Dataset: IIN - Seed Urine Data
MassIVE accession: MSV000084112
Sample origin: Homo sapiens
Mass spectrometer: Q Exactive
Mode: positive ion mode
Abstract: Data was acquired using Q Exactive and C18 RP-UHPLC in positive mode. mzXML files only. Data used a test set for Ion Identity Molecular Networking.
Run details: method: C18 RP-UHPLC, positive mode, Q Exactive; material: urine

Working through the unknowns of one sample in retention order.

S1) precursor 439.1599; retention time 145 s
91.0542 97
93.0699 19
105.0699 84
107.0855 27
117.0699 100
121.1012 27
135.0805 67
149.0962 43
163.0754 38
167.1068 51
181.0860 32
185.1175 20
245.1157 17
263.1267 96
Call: C21H27O10+; most likely C21H26O10 as [M+H]+. No structure assigned.
Assigned peaks: 91.0542 C7H7+; 93.0699 C7H9+; 105.0699 C8H9+; 107.0855 C8H11+; 117.0699 C9H9+; 121.1012 C9H13+; 135.0805 C9H11O+; 149.0962 C10H13O+; 163.0754 C10H11O2+; 167.1068 C10H15O2+; 181.0860 C10H13O3+; 185.1175 C10H17O3+; 263.1267 C15H19O4+ (C6H8O6 lost)

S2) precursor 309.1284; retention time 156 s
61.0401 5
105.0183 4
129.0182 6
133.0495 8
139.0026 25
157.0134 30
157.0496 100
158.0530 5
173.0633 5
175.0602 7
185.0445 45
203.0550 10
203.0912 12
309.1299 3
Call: Low-mass fragments fit 157.0496 C7H9O4+. Formula: undetermined. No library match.

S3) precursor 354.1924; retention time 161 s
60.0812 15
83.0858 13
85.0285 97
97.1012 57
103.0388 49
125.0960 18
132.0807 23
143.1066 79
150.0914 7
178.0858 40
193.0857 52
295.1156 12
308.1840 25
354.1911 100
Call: Ion formula probably C18H28NO6+.
Assigned peaks: 60.0812 C3H10N+; 83.0858 C6H11+; 85.0285 C4H5O2+; 97.1012 C7H13+; 103.0388 C4H7O3+; 125.0960 C8H13O+; 132.0807 C9H10N+; 143.1066 C8H15O2+; 150.0914 C9H12NO+; 178.0858 C10H12NO2+ (C8H16O4 lost); 193.0857 C11H13O3+ (C7H15NO3 lost); 354.1911 C18H28NO6+ (precursor)

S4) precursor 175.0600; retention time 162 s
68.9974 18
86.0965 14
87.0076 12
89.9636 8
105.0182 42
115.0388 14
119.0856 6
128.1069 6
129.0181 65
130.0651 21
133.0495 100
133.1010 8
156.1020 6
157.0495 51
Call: Losses from the precursor: H2O to 157.0495, C2H2O to 133.0495, C2H6O to 129.0181, C2H4O2 to 115.0388. Low-mass fragments fit 115.0388 C5H7O3+, 105.0182 C3H5O4+, 87.0076 C3H3O3+. Formula: undetermined. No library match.

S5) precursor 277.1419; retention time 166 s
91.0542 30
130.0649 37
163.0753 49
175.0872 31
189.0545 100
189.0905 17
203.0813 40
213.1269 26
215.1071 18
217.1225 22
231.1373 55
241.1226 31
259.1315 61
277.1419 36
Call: Losses from the precursor: H2O to 259.1315, CH2O2 to 231.1373, CH2O2 + H2O to 213.1269. Low-mass fragments fit 130.0649 C9H8N+, 91.0542 C7H7+. Formula: undetermined. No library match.

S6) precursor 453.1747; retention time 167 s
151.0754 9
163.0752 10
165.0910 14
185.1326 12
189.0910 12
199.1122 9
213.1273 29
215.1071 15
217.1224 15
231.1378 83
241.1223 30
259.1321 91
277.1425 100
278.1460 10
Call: C22H29O10+; most likely C22H28O10 as [M+H]+. No structure assigned.
Assigned peaks: 151.0754 C9H11O2+; 163.0752 C10H11O2+; 165.0910 C10H13O2+; 185.1326 C14H17+; 189.0910 C12H13O2+; 199.1122 C14H15O+; 213.1273 C15H17O+; 215.1071 C14H15O2+; 217.1224 C14H17O2+; 231.1378 C15H19O2+; 241.1223 C16H17O2+; 259.1321 C16H19O3+ (C6H10O7 lost); 277.1425 C16H21O4+ (C6H8O6 lost)

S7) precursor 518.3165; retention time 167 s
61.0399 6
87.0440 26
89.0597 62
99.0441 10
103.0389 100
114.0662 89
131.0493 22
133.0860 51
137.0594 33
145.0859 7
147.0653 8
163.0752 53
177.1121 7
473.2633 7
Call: Ion formula probably C22H48NO12+.
Assigned peaks: 87.0440 C4H7O2+; 89.0597 C4H9O2+; 99.0441 C5H7O2+; 103.0389 C4H7O3+; 131.0493 C9H7O+; 133.0860 C6H13O3+; 137.0594 C8H9O2+; 145.0859 C7H13O3+; 147.0653 C6H11O4+; 163.0752 C10H11O2+; 177.1121 C8H17O4+

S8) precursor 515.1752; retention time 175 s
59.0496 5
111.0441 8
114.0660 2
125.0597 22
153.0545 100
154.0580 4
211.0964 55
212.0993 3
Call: Low-mass fragments fit 153.0545 C8H9O3+, 125.0597 C7H9O2+, 111.0441 C6H7O2+, 59.0496 C3H7O+. Formula: undetermined. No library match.
